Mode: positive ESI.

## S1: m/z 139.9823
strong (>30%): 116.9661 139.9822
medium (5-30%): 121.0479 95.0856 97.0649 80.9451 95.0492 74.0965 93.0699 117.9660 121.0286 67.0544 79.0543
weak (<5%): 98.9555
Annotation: Unknown. It comes off at 101 s.

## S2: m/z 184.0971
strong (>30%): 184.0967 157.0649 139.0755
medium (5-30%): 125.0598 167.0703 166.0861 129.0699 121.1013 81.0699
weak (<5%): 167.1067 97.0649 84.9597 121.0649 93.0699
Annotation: Ion C9H14NO3+, likely [M+H]+ of C9H13NO3; structure open. It comes off at 100 s.
Candidates for C9H13NO3 [M+H]+, with the chance of each: 3-Aipta, CC(=O)C1=C(O)C(C(C)C)NC1=O, p=0.19; not listed, p=0.81
Peak formulas, by exact mass: 184.0967 C9H14NO3+ precursor; 167.0703 C9H11O3+ (loss of NH3); 166.0861 C9H12NO2+ (loss of H2O); 139.0755 C8H11O2+ (loss of CH3NO); 125.0598 C7H9O2+ (loss of C2H5NO); 121.0649 C8H9O+ (loss of CH5NO2); 97.0649 C6H9O+ (loss of C3H5NO2); 93.0699 C7H9+ (loss of C2H5NO3); 81.0699 C6H9+

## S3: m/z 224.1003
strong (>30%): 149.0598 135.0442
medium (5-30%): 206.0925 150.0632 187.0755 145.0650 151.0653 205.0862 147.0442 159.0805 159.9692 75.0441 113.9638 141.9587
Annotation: Ion C12H15O4+, likely [M+H]+ of C12H14O4; structure open. The selected precursor is its M+1 isotope peak. It comes off at 96 s.

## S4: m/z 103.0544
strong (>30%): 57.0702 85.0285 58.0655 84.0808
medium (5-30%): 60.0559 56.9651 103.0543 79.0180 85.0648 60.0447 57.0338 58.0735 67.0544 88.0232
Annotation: Not annotated. It comes off at 97 s.

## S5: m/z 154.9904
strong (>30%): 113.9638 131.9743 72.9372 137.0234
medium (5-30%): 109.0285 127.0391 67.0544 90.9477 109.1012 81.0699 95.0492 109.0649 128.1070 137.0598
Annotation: Reads as iron adduct ion (FeC4H7N2O+). It comes off at 97 s.

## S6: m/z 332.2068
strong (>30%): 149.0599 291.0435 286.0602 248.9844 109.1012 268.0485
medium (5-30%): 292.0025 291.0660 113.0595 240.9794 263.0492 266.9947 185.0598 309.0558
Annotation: Tentative composition C16H30NO6+. It comes off at 97 s.

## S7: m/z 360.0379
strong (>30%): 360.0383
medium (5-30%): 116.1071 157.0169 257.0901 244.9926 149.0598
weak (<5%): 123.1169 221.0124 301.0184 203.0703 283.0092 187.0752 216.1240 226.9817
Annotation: Fragments with one fitting formula: 123.1169 C9H15+, 116.1071 C6H14NO+. It comes off at 94 s.

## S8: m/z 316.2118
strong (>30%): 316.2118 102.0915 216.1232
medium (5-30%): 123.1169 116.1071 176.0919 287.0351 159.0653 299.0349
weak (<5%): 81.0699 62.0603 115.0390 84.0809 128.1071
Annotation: [M+H]+ of C16H29NO5; a weak lead is COC(=O)CCC(=O)OCCN1C(C)(C)CC(O)CC1(C)C or something close to it. It comes off at 90 s.
Candidates for C16H29NO5 [M+H]+, with the chance of each: COC(=O)CCC(=O)OCCN1C(C)(C)CC(O)CC1(C)C, p=0.16; C=C(CC(=O)OC)OOCCN1C(C)(C)CC(O)CC1(C)C, p=0.06; COC(=O)CCC(=O)OCCN1C(C)(C)CCC(O)C1(C)C, p=0.05; COC(=O)CCC(=O)OC1CC(C)(C)N(CCO)C(C)(C)C1 (in silico), p=0.03; not listed, p=0.70
Peak formulas, by exact mass: 316.2118 C16H30NO5+ precursor; 216.1232 C10H18NO4+; 176.0919 C7H14NO4+; 159.0653 C7H11O4+; 128.1071 C7H14NO+; 123.1169 C9H15+; 116.1071 C6H14NO+; 115.0390 C5H7O3+; 102.0915 C5H12NO+; 84.0809 C5H10N+; 81.0699 C6H9+; 62.0603 C2H8NO+

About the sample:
Organism or sample type: Alternaria
Instrument: Q Exactive
Preparation in this study: 3 weeks solid Cheerios culture, ethyl acetate extraction, resuspended in 9:1 methanol-water with sulfadimethoxine; Vanquish C18 (Kinetex) reverse phase, Q Exactive Plus, positive ESI.
Method: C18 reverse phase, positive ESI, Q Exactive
Time: 3 weeks
Material: fungal culture extract
Extract: ethyl acetate
Study: Chemical and Genetic Fungal Diversity
Keywords: LCMS, ALTERNARIA
